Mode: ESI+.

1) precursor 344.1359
High | 89.060 [C4H9O2+],147.044 [C9H7O2+],165.055 [C9H9O3+]
Mid | 85.029 [C4H5O2+],133.086 [C6H13O3+],309.098 [C15H17O7+ (H2O + NH3 lost)],309.134
Low | 87.045 [C4H7O2+],97.029 [C5H5O2+],99.045,103.040 [C4H7O3+],119.050 [C8H7O+],123.044,175.076,177.113,179.071 [C10H11O3+],189.092,203.071 [C12H11O3+],205.087,217.086 [C13H13O3+],219.103 [C13H15O3+],221.082 [C12H13O4+],231.066,235.097 [C13H15O4+],245.118,249.076 [C13H13O5+ (C2H9NO3 lost)],249.113,263.093 [C14H15O5+ (CH7NO3 lost)],263.128,273.113,281.104 [C14H17O6+ (CH5NO2 lost)],291.087 [C15H15O6+ (2 H2O + NH3 lost)],291.123,327.109 [C15H19O8+ (NH3 lost)],327.143,327.202
Annotation: [M+NH4]+ of C15H18O8; probably O=C(O)C=Cc1ccc(OC2OC(CO)C(O)C(O)C2O)cc1 or a near isomer. RT = 2.8 min.
Chance of each structure for C15H18O8 [M+NH4]+: O=C(O)C=Cc1ccc(OC2OC(CO)C(O)C(O)C2O)cc1: 0.35 | O=C(C=Cc1ccccc1O)OC1OC(CO)C(O)C(O)C1O: 0.10 | Coumaroyl Hexoside, O=C(C=Cc1ccc(O)cc1)OC1OC(CO)C(O)C(O)C1O: 0.06 | something else: 0.49

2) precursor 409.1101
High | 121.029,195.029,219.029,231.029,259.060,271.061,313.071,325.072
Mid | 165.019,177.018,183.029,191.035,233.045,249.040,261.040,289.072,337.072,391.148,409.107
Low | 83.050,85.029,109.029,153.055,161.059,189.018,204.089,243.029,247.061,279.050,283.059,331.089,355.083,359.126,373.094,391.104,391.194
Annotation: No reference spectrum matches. No confident formula. Fragments with one fitting formula: 109.029 C6H5O2+, 85.029 C4H5O2+, 83.050 C5H7O+. RT = 2.8 min

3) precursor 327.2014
High | 89.060 [C4H9O2+],133.086 [C6H13O3+]
Mid | 177.112 [C8H17O4+]
Low | 83.050,87.045,99.045,119.086,123.081,135.081,140.071,142.087,147.081,154.087,161.060,163.076,175.076,177.055,189.055,201.091,203.071,203.107,205.087,217.087,221.082,231.065,231.103,235.098,239.150,245.119,263.093,273.112,291.089,291.125,309.101,309.138,327.201 [precursor]
Annotation: [M+H]+ of C14H30O8; a weak lead is heptaethylene glycol, OCCOCCOCCOCCOCCOCCOCCO or something close to it. RT = 2.8 min.
Chance of each structure for C14H30O8 [M+H]+: heptaethylene glycol, OCCOCCOCCOCCOCCOCCOCCO: 0.14 | something else: 0.86

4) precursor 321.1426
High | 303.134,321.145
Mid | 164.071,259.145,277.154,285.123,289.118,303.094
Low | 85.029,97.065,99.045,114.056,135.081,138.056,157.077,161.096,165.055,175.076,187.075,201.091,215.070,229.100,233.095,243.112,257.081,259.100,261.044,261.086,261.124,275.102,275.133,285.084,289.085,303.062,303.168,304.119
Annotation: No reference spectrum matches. No confident formula. Neutral losses: H2O to 303.134, CH4O to 289.118, 2 H2O to 285.123, CO2 to 277.154. Fragments with one fitting formula: 157.077 C10H9N2+, 138.056 C7H8NO2+, 135.081 C9H11O+, 114.056 C5H8NO2+, 99.045 C5H7O2+, 97.065 C6H9O+, 85.029 C4H5O2+. RT = 2.8 min

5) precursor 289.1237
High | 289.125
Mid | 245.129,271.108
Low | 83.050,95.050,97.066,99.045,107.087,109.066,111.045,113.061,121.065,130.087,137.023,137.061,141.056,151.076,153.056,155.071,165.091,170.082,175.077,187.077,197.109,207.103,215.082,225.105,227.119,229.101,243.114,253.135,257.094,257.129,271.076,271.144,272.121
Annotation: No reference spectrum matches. No confident formula. Fragments with one fitting formula: 170.082 C8H12NO3+, 153.056 C8H9O3+, 141.056 C7H9O3+, 113.061 C6H9O2+, 111.045 C6H7O2+, 109.066 C7H9O+, 99.045 C5H7O2+, 97.066 C6H9O+, 95.050 C6H7O+. RT = 2.9 min

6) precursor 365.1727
High | 347.161 [C18H23N2O5+ (H2O lost)],365.172 [precursor]
Mid | 315.135 [C17H19N2O4+ (CH6O2 lost)],333.109,347.122
Low | 109.065 [C7H9O+],125.060 [C7H9O2+],146.060 [C9H8NO+],161.060 [C10H9O2+],163.076 [C10H11O2+],205.087,241.086,255.114 [C15H15N2O2+],255.140 [C17H19O2+],271.108,273.120,274.133,287.104 [C15H15N2O4+ (C3H10O2 lost)],287.137,289.082,301.112,305.110,305.148,315.063,315.098,319.127,319.166,320.260,329.070,329.107,333.071,333.146 [C17H21N2O5+ (CH4O lost)],347.078,347.202,347.269,348.109
Annotation: Ion formula probably C18H25N2O6+. A better scan would help confirm this. RT = 2.9 min

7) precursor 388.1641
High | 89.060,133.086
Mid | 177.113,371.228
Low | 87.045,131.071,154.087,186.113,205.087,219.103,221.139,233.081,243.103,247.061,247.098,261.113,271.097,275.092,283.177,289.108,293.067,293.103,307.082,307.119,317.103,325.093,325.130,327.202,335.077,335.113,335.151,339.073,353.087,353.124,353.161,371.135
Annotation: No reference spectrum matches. No confident formula. Fragments with one fitting formula: 89.060 C4H9O2+, 87.045 C4H7O2+. Often a marker: 89.060 (polyethylene glycol unit); isomers are possible. RT = 2.9 min

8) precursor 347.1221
High | 329.113 [C17H17N2O5+ (H2O lost)],347.124 [precursor]
Mid | 255.077 [C14H11N2O3+ (C3H8O3 lost)],269.093 [C15H13N2O3+ (C2H6O3 lost)],279.076 [C13H13NO6+•],287.103 [C15H15N2O4+ (C2H4O2 lost)],297.088 [C16H13N2O4+ (CH6O2 lost)],315.098 [C16H15N2O5+ (CH4O lost)],315.135
Low | 95.050,99.045,107.086,149.060,153.055,160.087,161.096,165.056,213.067,241.097,243.076,251.083 [C15H11N2O2+ (C2H8O4 lost)],255.106,255.111,271.110,273.089 [C14H13N2O4+ (C3H6O2 lost)],283.107,287.134,294.107,294.141,301.075,311.104 [C17H15N2O4+ (2 H2O lost)],312.082,312.116,329.072,329.143,330.095
Annotation: Ion formula probably C17H19N2O6+. RT = 2.9 min

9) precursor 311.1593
High | 158.082 [C7H12NO3+],215.119 [C13H15N2O+ (C2H8O4 lost)],275.140 [C15H19N2O3+ (2 H2O lost)],293.150 [C15H21N2O4+ (H2O lost)]
Mid | 80.050 [C5H6N+],124.076 [C7H10NO+],190.087 [C11H12NO2+],205.085,219.102 [C13H15O3+ (C2H8N2O2 lost)],233.080,247.096,293.101,311.159 [precursor]
Low | 98.061 [C5H8NO+],109.065 [C7H9O+],119.086 [C9H11+],135.081 [C9H11O+],145.102 [C11H13+],147.081 [C10H11O+],159.081 [C11H11O+],159.118 [C12H15+],163.076 [C10H11O2+],175.076 [C11H11O2+],177.091,187.076 [C12H11O2+],191.071 [C11H11O3+],201.091 [C13H13O2+],203.107 [C13H15O2+],205.050,205.123 [C13H17O2+],229.087 [C14H13O3+ (CH10N2O2 lost)],247.134,251.056,265.108 [C14H17O5+ (CH6N2 lost)],275.095,293.068
Annotation: C15H23N2O5+; most likely C15H22N2O5 as [M+H]+. No structure assigned. RT = 3.0 min

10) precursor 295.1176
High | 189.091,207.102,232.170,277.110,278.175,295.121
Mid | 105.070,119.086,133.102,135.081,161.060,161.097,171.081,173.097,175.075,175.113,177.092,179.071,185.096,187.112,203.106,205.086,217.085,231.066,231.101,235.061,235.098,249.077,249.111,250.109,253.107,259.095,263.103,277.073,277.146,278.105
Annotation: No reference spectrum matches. No confident formula. Neutral losses: C2H2O to 253.107, C2H6O to 249.077, C2H4O2 to 235.098, C6H8O6 to 119.086. Fragments with one fitting formula: 135.081 C9H11O+, 133.102 C10H13+, 119.086 C9H11+, 105.070 C8H9+. RT = 3.0 min

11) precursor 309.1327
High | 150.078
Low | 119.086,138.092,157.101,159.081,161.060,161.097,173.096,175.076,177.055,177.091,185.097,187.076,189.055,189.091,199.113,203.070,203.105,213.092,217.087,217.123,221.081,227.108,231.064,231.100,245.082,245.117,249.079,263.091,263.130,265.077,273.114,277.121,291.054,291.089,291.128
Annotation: Ion formula C16H21O6+; adduct and structure open. A better scan would help confirm this. Much of the strong signal is not assigned to this ion. RT = 3.0 min

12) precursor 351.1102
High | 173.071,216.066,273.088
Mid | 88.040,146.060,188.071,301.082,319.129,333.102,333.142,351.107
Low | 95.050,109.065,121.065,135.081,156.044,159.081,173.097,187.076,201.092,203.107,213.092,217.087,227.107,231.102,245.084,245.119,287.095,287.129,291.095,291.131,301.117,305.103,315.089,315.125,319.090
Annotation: Likely calcium adduct ion: CaC14H21N3O5+. RT = 3.0 min

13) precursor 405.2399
High | 405.240 [precursor]
Mid | 100.040 [C4H6NO2+],133.101 [C10H13+],208.170 [C13H22NO+]
Low | 91.054 [C7H7+],98.097 [C6H12N+],105.070,109.065 [C7H9O+],110.097 [C7H12N+],121.029 [C7H5O2+],126.091,128.107 [C7H14NO+],135.081 [C9H11O+],147.081,167.070,177.055 [C10H9O3+],179.035 [C9H7O4+],179.107 [C11H15O2+],190.159 [C13H20N+],205.050 [C11H9O4+],221.046,233.046 [C12H9O5+],245.044,273.078,285.077,288.197 [C18H26NO2+],299.057,327.052,327.090,339.087,369.099,369.140,373.102,387.110,387.152,387.229 [C22H31N2O4+ (H2O lost)]
Annotation: Ion formula probably C22H33N2O5+. RT = 3.0 min

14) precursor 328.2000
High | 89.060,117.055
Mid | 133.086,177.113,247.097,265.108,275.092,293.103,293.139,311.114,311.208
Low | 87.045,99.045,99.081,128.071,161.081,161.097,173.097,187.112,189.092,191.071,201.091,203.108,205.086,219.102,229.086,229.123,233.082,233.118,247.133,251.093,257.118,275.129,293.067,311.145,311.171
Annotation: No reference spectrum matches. No confident formula. Fragments with one fitting formula: 117.055 C5H9O3+, 99.081 C6H11O+, 89.060 C4H9O2+. Often a marker: 89.060 (polyethylene glycol unit); isomers are possible. RT = 3.0 min

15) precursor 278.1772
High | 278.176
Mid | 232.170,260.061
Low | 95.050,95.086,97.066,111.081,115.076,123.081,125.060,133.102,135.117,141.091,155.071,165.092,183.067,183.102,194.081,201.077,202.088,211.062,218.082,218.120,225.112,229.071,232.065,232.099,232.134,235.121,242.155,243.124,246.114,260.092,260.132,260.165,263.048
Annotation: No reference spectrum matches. No confident formula. Fragments with one fitting formula: 155.071 C8H11O3+, 133.102 C10H13+, 125.060 C7H9O2+, 123.081 C8H11O+, 115.076 C6H11O2+, 111.081 C7H11O+, 97.066 C6H9O+, 95.086 C7H11+, 95.050 C6H7O+. RT = 3.1 min

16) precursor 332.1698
High | 107.086 [C8H11+],177.092 [C11H13O2+],191.107 [C12H15O2+],201.091 [C13H13O2+],219.102 [C13H15O3+],233.118 [C14H17O3+ (CH9NO4 lost)],239.092 [C12H15O5+ (C3H11NO2 lost)],251.092 [C13H15O5+ (C2H11NO2 lost)],251.129 [C14H19O4+ (CH7NO3 lost)],261.112 [C15H17O4+ (H9NO3 lost)],269.103 [C13H17O6+ (C2H9NO lost)],279.123 [C15H19O5+ (2 H2O + NH3 lost)],297.098,297.134 [C15H21O6+ (H2O + NH3 lost)],315.107
Mid | 85.029 [C4H5O2+],86.097,99.045 [C5H7O2+],159.081 [C11H11O+],163.076 [C10H11O2+],167.071 [C9H11O3+],173.096 [C12H13O+],175.076 [C11H11O2+],177.055 [C10H9O3+],191.071,193.086,209.082,209.117,221.082 [C12H13O4+],223.097 [C12H15O4+],237.077 [C12H13O5+ (C3H13NO2 lost)],237.112,255.086 [C12H15O6+ (C3H11NO lost)],279.087,283.081,315.144 [C15H23O7+ (NH3 lost)]
Annotation: C15H26NO7+; most likely C15H22O7 as [M+NH4]+. No structure assigned. RT = 3.1 min

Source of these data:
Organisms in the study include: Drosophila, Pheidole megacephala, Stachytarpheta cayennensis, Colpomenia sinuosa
Acquired on: Q Exactive
Latitude and longitude as deposited: 21.63 N, 158.04 W
Material: seawater dissolved organic matter
Extract: methanol (100%)
Method: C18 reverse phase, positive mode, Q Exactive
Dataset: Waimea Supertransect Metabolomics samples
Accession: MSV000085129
